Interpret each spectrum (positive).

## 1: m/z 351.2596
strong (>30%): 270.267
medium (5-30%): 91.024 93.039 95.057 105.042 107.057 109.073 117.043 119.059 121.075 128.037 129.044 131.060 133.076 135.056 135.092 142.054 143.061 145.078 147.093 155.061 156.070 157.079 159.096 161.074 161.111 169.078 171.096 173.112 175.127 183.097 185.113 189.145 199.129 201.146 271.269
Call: Low-mass fragments fit 135.092 C8H11N2+, 133.076 C8H9N2+, 131.060 C8H7N2+. RT 6.0 min.

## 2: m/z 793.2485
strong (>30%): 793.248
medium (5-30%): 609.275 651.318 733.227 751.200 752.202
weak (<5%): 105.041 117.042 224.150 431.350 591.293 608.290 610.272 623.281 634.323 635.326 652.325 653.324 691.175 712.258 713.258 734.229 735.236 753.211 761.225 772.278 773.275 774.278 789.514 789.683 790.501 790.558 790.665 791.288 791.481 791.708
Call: Neutral losses: C3H6 to 751.200, C2H4O2 to 733.227. RT 6.0 min.

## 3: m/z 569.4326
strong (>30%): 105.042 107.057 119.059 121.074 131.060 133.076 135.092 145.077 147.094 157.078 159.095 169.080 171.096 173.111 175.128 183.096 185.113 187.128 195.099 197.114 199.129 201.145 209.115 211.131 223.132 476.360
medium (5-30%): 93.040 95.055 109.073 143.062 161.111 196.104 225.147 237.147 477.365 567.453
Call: Low-mass fragments fit 135.092 C8H11N2+, 133.076 C8H9N2+, 131.060 C8H7N2+. RT 6.0 min.

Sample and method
Organism or sample type: Moorena bouillonii
Acquired on: impact HD
Sample metadata: material: cyanobacterial biomass; extract: dichloromethane-methanol (2:1); latitude and longitude as deposited: 13.44 N, 144.63 E; setting: Guam; shrimp association: shrimp
Title: Moorena bouillonii extracts
